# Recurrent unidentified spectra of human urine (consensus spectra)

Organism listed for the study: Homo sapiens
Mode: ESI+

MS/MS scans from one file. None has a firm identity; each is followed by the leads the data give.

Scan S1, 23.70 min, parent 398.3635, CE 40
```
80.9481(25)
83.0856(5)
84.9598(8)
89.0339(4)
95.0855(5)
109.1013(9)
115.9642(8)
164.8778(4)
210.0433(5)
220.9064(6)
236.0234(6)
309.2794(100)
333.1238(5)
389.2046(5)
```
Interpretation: Best ion formula, uncertain: C24H48NO3+. A better scan would help confirm this.
Fragment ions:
  83.0856: C6H11+
  95.0855: C7H11+
  109.1013: C8H13+
  309.2794: C20H37O2+

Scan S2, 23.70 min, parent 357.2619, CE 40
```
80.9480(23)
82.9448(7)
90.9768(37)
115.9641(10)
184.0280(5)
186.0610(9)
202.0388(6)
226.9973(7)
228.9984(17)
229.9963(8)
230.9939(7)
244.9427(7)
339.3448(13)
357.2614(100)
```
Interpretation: Ion formula C18H38NaO5+; adduct and structure open. This ion alone may not settle the call. Much of the strong signal is not assigned to this ion.

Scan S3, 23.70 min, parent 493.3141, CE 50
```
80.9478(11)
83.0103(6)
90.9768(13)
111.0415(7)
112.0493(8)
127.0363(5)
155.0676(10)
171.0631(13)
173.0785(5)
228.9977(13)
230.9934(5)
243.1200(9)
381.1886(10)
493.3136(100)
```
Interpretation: Best ion formula, uncertain: C26H46NaO7+.

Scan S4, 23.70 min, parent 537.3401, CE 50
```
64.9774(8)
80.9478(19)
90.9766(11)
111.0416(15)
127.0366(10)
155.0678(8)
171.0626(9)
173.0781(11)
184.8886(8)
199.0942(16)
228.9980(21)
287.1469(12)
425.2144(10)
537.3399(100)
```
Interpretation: Best ion formula, uncertain: C28H50NaO8+.

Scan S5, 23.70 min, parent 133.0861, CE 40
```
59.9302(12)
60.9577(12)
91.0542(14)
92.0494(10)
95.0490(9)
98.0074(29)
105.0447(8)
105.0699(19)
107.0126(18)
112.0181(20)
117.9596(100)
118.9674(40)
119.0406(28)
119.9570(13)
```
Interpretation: Best ion formula, uncertain: C6H13O3+. Possibly formed in the source. Much of the strong signal is not assigned to this ion.

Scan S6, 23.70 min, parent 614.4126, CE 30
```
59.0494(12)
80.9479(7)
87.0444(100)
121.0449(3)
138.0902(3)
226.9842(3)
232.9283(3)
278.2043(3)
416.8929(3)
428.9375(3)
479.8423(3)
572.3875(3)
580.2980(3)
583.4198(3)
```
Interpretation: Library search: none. No confident formula. By mass alone: 87.0444 C4H7O2+, 59.0494 C3H7O+.

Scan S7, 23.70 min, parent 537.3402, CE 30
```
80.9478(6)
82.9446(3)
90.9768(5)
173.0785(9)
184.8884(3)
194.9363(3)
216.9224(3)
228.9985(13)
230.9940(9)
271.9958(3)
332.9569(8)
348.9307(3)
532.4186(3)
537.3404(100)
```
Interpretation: Best ion formula, uncertain: C28H50NaO8+. A better scan would help confirm this.

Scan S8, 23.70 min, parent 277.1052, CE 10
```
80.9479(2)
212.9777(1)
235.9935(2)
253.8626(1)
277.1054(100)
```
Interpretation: Reads as inorganic or metal-containing ion. A better scan would help confirm this.

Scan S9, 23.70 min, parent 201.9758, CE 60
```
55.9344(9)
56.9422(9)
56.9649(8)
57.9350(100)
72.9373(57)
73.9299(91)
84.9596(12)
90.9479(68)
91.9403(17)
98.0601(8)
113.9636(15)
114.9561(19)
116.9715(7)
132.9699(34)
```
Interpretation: Reads as inorganic or metal-containing ion.

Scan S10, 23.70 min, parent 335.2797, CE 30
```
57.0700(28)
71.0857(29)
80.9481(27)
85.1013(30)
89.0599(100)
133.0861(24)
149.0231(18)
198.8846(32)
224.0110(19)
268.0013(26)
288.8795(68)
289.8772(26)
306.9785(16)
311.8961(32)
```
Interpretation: [M+H]+ of C18H38O5; a weak lead is 2-[2-[2-(2-decoxyethoxy)ethoxy]ethoxy]ethanol, CCCCCCCCCCOCCOCCOCCOCCO or something close to it. Much of the strong signal is not assigned to this ion.

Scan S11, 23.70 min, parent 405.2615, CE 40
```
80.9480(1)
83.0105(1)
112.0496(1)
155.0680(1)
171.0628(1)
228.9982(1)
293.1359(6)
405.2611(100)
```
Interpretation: Tentatively Triton X-45(n=4), CC(C)(C)CC(C)(C)c1ccc(OCCOCCOCCOCCO)cc1 (C22H38O5, [M+Na]+).
Fragment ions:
  83.0105: C2H4NaO2+
  155.0680: C6H12NaO3+
  171.0628: C6H12NaO4+
  293.1359: C14H22NaO5+
  405.2611: C22H38NaO5+ precursor
Structure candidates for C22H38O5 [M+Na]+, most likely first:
  Triton X-45(n=4), CC(C)(C)CC(C)(C)c1ccc(OCCOCCOCCOCCO)cc1, p=0.53
  other, p=0.47

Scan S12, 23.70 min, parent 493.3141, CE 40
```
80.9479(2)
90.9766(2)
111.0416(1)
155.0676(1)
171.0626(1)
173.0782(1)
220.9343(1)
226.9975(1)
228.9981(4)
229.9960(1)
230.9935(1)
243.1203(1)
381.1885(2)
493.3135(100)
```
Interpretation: Ion C26H46NaO7+, likely [M+Na]+ of C26H46O7; structure open.

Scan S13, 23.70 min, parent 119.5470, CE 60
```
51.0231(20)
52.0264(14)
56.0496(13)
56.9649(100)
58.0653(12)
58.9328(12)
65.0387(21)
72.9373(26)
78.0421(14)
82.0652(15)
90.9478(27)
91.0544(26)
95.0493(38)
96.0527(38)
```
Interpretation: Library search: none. No confident formula.

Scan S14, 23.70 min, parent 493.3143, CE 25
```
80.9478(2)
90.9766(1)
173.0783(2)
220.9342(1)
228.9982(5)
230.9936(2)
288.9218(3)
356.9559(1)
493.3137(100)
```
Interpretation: Ion formula C26H46NaO7+; adduct and structure open. A better scan would help confirm this.

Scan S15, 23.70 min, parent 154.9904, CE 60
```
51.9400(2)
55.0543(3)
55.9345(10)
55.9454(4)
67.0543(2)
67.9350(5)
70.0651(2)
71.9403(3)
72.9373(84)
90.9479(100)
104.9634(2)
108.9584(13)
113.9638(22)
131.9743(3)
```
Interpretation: Reads as inorganic or metal-containing ion.

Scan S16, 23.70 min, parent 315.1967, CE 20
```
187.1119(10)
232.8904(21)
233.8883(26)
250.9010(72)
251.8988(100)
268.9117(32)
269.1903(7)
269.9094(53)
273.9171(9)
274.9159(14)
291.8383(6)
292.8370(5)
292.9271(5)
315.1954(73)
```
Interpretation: Best ion formula, uncertain: C20H27O3+. A better scan would help confirm this. Much of the strong signal is not assigned to this ion.

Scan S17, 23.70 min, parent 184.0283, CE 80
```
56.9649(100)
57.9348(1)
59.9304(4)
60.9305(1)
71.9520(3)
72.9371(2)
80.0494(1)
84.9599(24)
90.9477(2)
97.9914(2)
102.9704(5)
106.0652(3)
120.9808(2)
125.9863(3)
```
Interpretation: Reads as inorganic or metal-containing ion.

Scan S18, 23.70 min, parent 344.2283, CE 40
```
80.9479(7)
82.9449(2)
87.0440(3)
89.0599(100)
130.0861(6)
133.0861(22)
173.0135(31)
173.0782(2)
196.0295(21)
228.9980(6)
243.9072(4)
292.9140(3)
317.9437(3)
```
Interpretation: Tentatively heptaethylene glycol, OCCOCCOCCOCCOCCOCCOCCO (C14H30O8, [M+NH4]+). Likely class: Organooxygen compounds.
Fragment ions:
  89.0599: C4H9O2+
  133.0861: C6H13O3+
Structure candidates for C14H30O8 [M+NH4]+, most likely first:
  heptaethylene glycol, OCCOCCOCCOCCOCCOCCOCCO, p=0.70
  other, p=0.30

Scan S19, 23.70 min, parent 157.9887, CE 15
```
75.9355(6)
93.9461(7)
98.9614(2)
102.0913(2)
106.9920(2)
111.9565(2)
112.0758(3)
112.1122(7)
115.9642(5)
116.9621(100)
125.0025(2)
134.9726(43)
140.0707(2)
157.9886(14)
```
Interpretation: Reads as inorganic or metal-containing ion.

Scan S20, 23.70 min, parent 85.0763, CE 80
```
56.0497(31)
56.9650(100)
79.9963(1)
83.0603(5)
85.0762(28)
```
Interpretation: Best ion formula, uncertain: C4H9N2+. Much of the strong signal is not assigned to this ion.

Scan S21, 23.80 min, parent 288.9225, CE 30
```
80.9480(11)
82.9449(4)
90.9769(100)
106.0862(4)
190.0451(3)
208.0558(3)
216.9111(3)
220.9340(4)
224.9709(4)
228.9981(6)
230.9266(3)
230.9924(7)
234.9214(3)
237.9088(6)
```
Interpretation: Reads as inorganic or metal-containing ion.

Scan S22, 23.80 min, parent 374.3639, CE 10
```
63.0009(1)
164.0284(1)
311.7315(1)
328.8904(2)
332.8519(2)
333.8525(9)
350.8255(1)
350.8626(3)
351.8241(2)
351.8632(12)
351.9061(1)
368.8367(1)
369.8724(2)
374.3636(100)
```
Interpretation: Best ion formula, uncertain: C22H48NO3+. A better scan would help confirm this.

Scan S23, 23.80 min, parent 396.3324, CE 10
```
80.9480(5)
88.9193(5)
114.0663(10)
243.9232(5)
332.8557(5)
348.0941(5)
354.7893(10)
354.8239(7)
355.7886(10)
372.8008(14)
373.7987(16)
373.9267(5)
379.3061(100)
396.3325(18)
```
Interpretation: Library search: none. No confident formula. Losses from the precursor: NH3 to 379.3061. By mass alone: 114.0663 C4H8N3O+.

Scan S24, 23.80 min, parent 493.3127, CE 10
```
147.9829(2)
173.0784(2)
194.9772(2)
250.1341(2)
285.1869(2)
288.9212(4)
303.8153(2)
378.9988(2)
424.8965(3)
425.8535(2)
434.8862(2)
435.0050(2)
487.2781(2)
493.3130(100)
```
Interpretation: Best ion formula, uncertain: C26H46NaO7+. A better scan would help confirm this.

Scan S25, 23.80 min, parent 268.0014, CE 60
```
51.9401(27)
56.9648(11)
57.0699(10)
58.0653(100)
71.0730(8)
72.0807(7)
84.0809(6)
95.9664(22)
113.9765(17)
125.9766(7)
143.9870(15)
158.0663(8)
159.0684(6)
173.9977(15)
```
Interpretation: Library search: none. No confident formula. By mass alone: 58.0653 C3H8N+, 57.0699 C4H9+.

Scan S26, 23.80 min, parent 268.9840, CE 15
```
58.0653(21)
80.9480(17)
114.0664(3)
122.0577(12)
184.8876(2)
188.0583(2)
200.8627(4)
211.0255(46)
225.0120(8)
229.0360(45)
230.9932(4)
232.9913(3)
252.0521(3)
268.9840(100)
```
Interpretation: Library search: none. No confident formula. By mass alone: 58.0653 C3H8N+.

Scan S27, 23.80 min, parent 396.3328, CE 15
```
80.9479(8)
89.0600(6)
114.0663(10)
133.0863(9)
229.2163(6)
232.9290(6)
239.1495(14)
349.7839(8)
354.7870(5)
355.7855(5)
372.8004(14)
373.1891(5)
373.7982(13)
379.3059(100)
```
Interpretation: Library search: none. No confident formula. Losses from the precursor: NH3 to 379.3059. By mass alone: 133.0863 C6H13O3+, 114.0663 C4H8N3O+, 89.0600 C4H9O2+.

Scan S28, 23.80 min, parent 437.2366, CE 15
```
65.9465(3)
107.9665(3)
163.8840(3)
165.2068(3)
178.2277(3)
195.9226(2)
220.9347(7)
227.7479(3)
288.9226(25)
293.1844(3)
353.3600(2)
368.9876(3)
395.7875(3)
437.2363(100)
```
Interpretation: Ion formula C18H38NaO10+; adduct and structure open. This ion alone may not settle the call.

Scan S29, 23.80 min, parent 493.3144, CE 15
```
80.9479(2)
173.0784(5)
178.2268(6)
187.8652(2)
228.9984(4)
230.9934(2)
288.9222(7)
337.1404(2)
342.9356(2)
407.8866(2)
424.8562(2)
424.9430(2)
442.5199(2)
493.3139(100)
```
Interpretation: Ion formula C26H46NaO7+; adduct and structure open. A better scan would help confirm this.
